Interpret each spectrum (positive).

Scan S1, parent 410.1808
over 70%: 375.1440 [C20H23O7+]	393.1513. 30 to 70%: 311.1279 [C19H19O4+]	329.1387 [C19H21O5+]	329.1754	347.1496 [C19H23O6+]	357.1328 [C20H21O6+]	357.1703	375.1818	393.1935.
What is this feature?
Ion C20H28NO8+, likely [M+NH4]+ of C20H24O8; structure open. Retention time: 349 s.

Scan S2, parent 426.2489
over 70%: 96.0809 [C6H10N+]. 30 to 70%: 345.1701 [C20H25O5+]	373.1646	391.1788	408.2388 [C22H34NO6+]	426.2550. 10 to 30%: 99.0442 [C5H7O2+]	327.1592 [C20H23O4+]	391.1368	409.1949.
Identity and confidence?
Best ion formula, uncertain: C22H36NO7+. This scan alone may not settle the call. Retention time: 371 s.

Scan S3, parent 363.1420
over 70%: 363.1411 [C17H24NaO7+ (precursor)]. 10 to 30%: 345.1701. up to 10%: 117.0544 [C5H9O3+]	157.1010 [C12H13+]	233.0784 [C11H14NaO4+]	299.1647	303.1603	327.1594	345.1318 [C17H22NaO6+]	346.1680.
Which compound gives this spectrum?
Best ion formula, uncertain: C17H24NaO7+. Retention time: 369 s.

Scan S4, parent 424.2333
over 70%: 389.1547	407.1671. 30 to 70%: 325.1431 [C20H21O4+]	343.1543 [C20H23O5+]	361.1642 [C20H25O6+]	371.1440	371.1894	389.1976. 10 to 30%: 297.1478 [C19H21O3+]	325.1812 [C21H25O3+].
What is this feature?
Ion C22H34NO7+, likely [M+NH4]+ of C22H30O7; structure open. Retention time: 379 s.

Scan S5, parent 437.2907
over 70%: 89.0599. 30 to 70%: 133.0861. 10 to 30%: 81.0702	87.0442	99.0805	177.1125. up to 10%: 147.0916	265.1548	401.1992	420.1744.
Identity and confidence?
By mass alone: 147.0916 C9H11N2+, 133.0861 C6H13O3+, 99.0805 C6H11O+, 89.0599 C4H9O2+, 87.0442 C4H7O2+, 81.0702 C6H9+. Often a marker: 133.0861 (polyethylene glycol unit), 89.0599 (polyethylene glycol unit); isomers are possible. Tentative formulas, best first: C25H41O6+ (61% of fragment height). Retention time: 362 s.

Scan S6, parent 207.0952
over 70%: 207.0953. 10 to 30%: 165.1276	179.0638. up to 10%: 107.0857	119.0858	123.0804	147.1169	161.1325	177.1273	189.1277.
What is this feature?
Best ion formula, uncertain: C11H15N2S+. Retention time: 381 s.

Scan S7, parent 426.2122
over 70%: 391.1787. 30 to 70%: 299.1644 [C19H23O3+]	327.1590 [C20H23O4+]	345.1331 [C19H21O6+]	345.1703 [C20H25O5+]	363.1823	373.1653 [C21H25O6+]	391.1369	409.1380	409.1929.
What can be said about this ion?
Ion C21H32NO8+, likely [M+NH4]+ of C21H28O8; structure open. Retention time: 367 s.

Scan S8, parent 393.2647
over 70%: 89.0599. 30 to 70%: 133.0861. 10 to 30%: 81.0701 [C6H9+]	87.0442 [C4H7O2+]	99.0806 [C6H11O+]	375.1404	375.1837. up to 10%: 329.1753	347.1484	357.1713.
What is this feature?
Best ion formula, uncertain: C23H37O5+. Retention time: 355 s.

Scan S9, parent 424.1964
over 70%: 389.1577	407.1715 [C21H27O8+]. 30 to 70%: 343.1544 [C20H23O5+]	361.1650 [C20H25O6+]	371.1459	371.1920	424.1977 [C21H30NO8+ (precursor)]. 10 to 30%: 297.1489 [C19H21O3+]	343.1917	389.1989.
Which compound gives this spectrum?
Ion C21H30NO8+, likely [M+NH4]+ of C21H26O8; structure open. Retention time: 360 s.

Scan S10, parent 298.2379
over 70%: 112.1122 [C7H14N+]	298.2390 [C17H32NO3+ (precursor)]. 10 to 30%: 263.1289	281.1377. up to 10%: 183.1020 [C10H15O3+]	217.1229	221.1171	235.1331	262.2169 [C17H28NO+]	280.2278 [C17H30NO2+].
Annotation?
Best ion formula, uncertain: C17H32NO3+. Retention time: 359 s.

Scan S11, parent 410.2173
over 70%: 375.1436	393.1505. 30 to 70%: 301.1435 [C18H21O4+]	311.1646 [C20H23O3+]	329.1382 [C19H21O5+]	329.1754 [C20H25O4+]	347.1490 [C19H23O6+]	357.1323	357.1704 [C21H25O5+]	375.1817 [C21H27O6+].
What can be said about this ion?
Ion C21H32NO7+, likely [M+NH4]+ of C21H28O7; structure open. Retention time: 359 s.

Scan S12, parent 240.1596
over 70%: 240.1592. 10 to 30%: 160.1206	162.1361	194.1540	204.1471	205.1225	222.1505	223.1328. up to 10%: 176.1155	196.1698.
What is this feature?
The ion is C13H22NO3+. Retention time: 383 s.

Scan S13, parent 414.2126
over 70%: 333.1698 [C19H25O5+]	379.1772. 30 to 70%: 315.1588 [C19H23O4+]	343.1546 [C20H23O5+]	361.1647 [C20H25O6+]	397.1914. 10 to 30%: 287.1638 [C18H23O3+]	351.1456	351.1748	379.1370.
Best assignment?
Ion C20H32NO8+, likely [M+NH4]+ of C20H28O8; structure open. Retention time: 382 s.

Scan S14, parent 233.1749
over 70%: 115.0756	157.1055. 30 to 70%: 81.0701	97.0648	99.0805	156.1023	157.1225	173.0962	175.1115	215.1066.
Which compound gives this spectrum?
The ion is C12H25O4+. This scan alone may not settle the call. Retention time: 385 s.

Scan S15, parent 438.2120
over 70%: 89.0598 [C4H9O2+]	403.1774. 30 to 70%: 133.0861 [C6H13O3+]	339.1589 [C21H23O4+]	357.1702 [C21H25O5+]	385.1649 [C22H25O6+]	421.1918. 10 to 30%: 375.1421	375.1801 [C21H27O6+]	438.2161 [C22H32NO8+ (precursor)].
Identity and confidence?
Ion C22H32NO8+, likely [M+NH4]+ of C22H28O8; structure open. Retention time: 361 s.

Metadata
Source given for the study: environmental samples
Mass spectrometer: Q Exactive
Sample: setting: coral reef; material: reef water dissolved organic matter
Project: Moorea2021 Diel PearlJam Recharge
